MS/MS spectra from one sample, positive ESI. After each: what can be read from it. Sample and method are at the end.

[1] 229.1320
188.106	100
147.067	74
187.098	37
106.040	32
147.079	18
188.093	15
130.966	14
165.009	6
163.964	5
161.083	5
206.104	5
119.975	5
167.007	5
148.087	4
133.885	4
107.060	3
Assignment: Not annotated. tR 169 s.

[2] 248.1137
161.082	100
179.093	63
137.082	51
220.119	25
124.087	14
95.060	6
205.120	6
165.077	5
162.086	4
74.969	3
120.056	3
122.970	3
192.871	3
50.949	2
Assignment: Losses from the precursor: CO to 220.119. Assigned ions: 179.093 C8H11N4O+, 161.082 C8H9N4+, 137.082 C6H9N4+. Best ion formula, uncertain: C11H14N5O2+. Estimated probability 0.61. tR 169 s.

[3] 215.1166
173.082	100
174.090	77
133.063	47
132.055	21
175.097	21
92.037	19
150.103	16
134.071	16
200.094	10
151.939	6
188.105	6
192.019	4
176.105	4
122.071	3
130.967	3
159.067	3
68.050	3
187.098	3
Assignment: Not annotated. tR 170 s.

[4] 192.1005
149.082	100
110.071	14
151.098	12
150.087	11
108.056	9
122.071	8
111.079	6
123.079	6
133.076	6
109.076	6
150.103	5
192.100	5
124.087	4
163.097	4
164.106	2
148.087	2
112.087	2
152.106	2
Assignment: Fragments with one fitting formula: 150.103 C8H12N3+, 149.082 C7H9N4+, 133.076 C8H9N2+, 122.071 C6H8N3+. tR 172 s.

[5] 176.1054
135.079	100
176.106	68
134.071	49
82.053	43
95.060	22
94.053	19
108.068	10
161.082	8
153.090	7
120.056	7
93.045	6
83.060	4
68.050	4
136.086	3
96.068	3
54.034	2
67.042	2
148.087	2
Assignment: Fragments with one fitting formula: 161.082 C8H9N4+, 134.071 C7H8N3+, 120.056 C6H6N3+. tR 175 s.

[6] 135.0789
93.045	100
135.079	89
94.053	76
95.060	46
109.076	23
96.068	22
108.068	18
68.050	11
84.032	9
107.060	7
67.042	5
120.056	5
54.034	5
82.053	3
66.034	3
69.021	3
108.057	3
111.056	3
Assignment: Losses from the precursor: HCN to 108.068. Fragments with one fitting formula: 120.056 C6H6N3+, 107.060 C6H7N2+, 95.060 C5H7N2+, 93.045 C5H5N2+, 68.050 C4H6N+. tR 176 s.

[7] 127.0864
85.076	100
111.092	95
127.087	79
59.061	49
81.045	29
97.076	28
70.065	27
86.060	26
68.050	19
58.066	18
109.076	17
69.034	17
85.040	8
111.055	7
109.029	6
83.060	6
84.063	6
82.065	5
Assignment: Losses from the precursor: H2O to 109.076, CH2O to 97.076, C2H2O to 85.076, C2H6O to 81.045. Main product ions: 97.076 C5H9N2+, 86.060 C4H8NO+, 85.076 C4H9N2+, 81.045 C4H5N2+, 70.065 C4H8N+, 59.061 C2H7N2+. Likely formula C6H10N2O ([M+H]+, ion C6H11N2O+). Estimated probability 0.85. tR 178 s.

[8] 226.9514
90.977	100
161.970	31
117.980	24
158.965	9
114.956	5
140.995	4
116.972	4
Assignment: Reads as inorganic or metal-containing ion. Estimated probability 0.80. tR 180 s.

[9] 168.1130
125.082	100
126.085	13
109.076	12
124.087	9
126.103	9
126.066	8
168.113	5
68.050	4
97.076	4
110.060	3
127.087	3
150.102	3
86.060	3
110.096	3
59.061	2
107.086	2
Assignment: Main product ions: 126.103 C6H12N3+, 126.066 C5H8N3O+, 124.087 C6H10N3+, 109.076 C6H9N2+. Ion formula C8H14N3O+; adduct and structure open. tR 184 s.

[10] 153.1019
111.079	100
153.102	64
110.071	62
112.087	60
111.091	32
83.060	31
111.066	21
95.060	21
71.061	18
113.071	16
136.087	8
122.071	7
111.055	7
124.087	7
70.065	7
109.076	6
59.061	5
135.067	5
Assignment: Losses from the precursor: C2H2O to 111.091. Best ion formula, uncertain: C8H13N2O+. Another ion of the same compound would help confirm this. tR 185 s.

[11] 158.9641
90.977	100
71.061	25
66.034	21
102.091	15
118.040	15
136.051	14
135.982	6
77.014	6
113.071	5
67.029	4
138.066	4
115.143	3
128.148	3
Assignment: Unassigned. tR 191 s.

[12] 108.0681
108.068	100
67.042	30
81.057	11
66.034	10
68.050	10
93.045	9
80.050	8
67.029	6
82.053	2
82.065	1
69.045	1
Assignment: Losses from the precursor: HCN to 81.057. Fragments with one fitting formula: 93.045 C5H5N2+, 80.050 C5H6N+, 68.050 C4H6N+, 67.029 C3H3N2+, 66.034 C4H4N+. tR 193 s.

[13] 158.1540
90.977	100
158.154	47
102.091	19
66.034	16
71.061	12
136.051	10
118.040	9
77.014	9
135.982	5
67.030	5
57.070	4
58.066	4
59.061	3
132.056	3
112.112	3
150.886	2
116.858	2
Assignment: Losses from the precursor: C4H8 to 102.091. Likely formula C9H19NO ([M+H]+, ion C9H20NO+). tR 194 s.

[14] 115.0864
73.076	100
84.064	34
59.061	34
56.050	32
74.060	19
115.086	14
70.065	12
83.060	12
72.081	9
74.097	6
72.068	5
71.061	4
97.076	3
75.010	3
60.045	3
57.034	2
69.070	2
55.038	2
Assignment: Losses from the precursor: CH4O to 83.060, C2H2O to 73.076, CH3NO to 70.065. Assigned ions: 73.076 C3H9N2+, 59.061 C2H7N2+, 56.050 C3H6N+. Likely formula C5H10N2O ([M+H]+, ion C5H11N2O+). Estimated probability 0.73. tR 194 s.

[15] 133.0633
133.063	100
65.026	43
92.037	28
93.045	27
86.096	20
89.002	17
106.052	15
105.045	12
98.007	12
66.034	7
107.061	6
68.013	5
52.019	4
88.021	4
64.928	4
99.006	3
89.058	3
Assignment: Losses from the precursor: HCN to 106.052. Fragments with one fitting formula: 105.045 C6H5N2+, 93.045 C5H5N2+, 86.096 C5H12N+, 66.034 C4H4N+. Commonly read as 86.096 (leucine or isoleucine immonium), though other structures fit. tR 198 s.

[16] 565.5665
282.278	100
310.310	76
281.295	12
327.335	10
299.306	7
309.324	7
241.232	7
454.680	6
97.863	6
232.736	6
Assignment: Likely N-[2-(hexadecanoylamino)ethyl]octadecanamide, CCCCCCCCCCCCCCCCCC(=O)NCCNC(=O)CCCCCCCCCCCCCCC or a close isomer (C36H72N2O2, [M+H]+). Estimated probability 0.72. tR 199 s.
Structure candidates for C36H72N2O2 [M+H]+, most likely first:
- N-[2-(hexadecanoylamino)ethyl]octadecanamide, CCCCCCCCCCCCCCCCCC(=O)NCCNC(=O)CCCCCCCCCCCCCCC 0.72
- not listed 0.28

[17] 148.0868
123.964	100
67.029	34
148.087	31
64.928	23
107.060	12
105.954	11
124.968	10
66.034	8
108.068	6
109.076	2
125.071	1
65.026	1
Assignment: Best ion formula, uncertain: C8H10N3+. Much of the strong signal is not assigned to this ion. tR 208 s.

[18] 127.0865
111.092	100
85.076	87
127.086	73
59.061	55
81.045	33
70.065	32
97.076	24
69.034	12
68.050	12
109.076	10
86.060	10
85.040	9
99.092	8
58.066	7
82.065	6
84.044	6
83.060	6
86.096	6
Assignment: Losses from the precursor: H2O to 109.076, CH2O to 97.076, C2H2O to 85.076, C2H6O to 81.045. Ion formula C6H11N2O+; adduct and structure open. Estimated probability 1.00. tR 209 s.

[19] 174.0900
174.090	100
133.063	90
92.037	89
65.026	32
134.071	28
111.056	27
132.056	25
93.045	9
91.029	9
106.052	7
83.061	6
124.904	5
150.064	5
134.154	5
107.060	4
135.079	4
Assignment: Fragments with one fitting formula: 134.071 C7H8N3+, 132.056 C7H6N3+. tR 214 s.

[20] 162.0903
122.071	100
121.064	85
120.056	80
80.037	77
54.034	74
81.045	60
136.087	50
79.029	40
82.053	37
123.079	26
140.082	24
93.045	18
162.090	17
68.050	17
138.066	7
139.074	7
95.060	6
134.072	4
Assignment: Fragments with one fitting formula: 122.071 C6H8N3+, 120.056 C6H6N3+, 95.060 C5H7N2+, 93.045 C5H5N2+, 68.050 C4H6N+, 54.034 C3H4N+. tR 225 s.

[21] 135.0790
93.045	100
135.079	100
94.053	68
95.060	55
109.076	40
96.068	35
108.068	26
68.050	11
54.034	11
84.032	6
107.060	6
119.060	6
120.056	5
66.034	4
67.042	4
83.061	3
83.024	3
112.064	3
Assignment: Losses from the precursor: HCN to 108.068. Fragments with one fitting formula: 119.060 C7H7N2+, 107.060 C6H7N2+, 95.060 C5H7N2+, 93.045 C5H5N2+, 68.050 C4H6N+. tR 229 s.

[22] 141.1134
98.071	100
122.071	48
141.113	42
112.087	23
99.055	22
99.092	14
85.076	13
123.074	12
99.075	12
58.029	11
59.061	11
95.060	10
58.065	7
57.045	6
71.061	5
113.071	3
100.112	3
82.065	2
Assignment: [M+H]+ of C6H12N4; best candidate, uncertain: Methenamine, C1N2CN3CN1CN(C2)C3. Estimated probability 0.51. tR 230 s.
Structure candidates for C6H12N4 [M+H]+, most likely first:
- Methenamine, C1N2CN3CN1CN(C2)C3 0.51
- 1,3,5,7-tetrazatricyclo[5.1.1.13,5]decane, C1N2CN1CN1CN(C1)C2 0.12
- 1,3,5-triazatricyclo[3.3.1.03,7]nonan-7-amine, NC12CN3CN(CN1C3)C2 0.06
- 1,2,3,4,5,6,7,8-octahydropyrazino[2,3-b]pyrazine, C1CNC2=C(N1)NCCN2 0.04
- not listed 0.27

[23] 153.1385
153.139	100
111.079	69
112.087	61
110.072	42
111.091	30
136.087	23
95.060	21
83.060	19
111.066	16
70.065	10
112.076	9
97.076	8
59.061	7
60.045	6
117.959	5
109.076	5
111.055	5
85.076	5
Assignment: Losses from the precursor: C3H6 to 111.091, C4H8 to 97.076. Best ion formula, uncertain: C9H17N2+. Another ion of the same compound would help confirm this. tR 232 s.

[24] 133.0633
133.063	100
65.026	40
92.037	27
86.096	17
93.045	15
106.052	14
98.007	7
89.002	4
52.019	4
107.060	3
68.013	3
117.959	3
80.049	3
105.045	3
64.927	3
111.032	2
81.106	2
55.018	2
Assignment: Losses from the precursor: HCN to 106.052. Fragments with one fitting formula: 105.045 C6H5N2+, 93.045 C5H5N2+, 86.096 C5H12N+. Commonly read as 86.096 (leucine or isoleucine immonium), though other structures fit. tR 234 s.

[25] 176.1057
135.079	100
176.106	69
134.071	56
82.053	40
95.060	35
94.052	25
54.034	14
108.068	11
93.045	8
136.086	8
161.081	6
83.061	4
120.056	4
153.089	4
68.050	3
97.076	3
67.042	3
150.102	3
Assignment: Fragments with one fitting formula: 136.086 C7H10N3+, 134.071 C7H8N3+, 54.034 C3H4N+. tR 244 s.

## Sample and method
Mass spectrometer: Q Exactive
Run type: blank
Method: C18 RP-UHPLC Q Exactive positive
Study: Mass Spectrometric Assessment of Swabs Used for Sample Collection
Tags: Swab, metabolomics, GNPS, feces
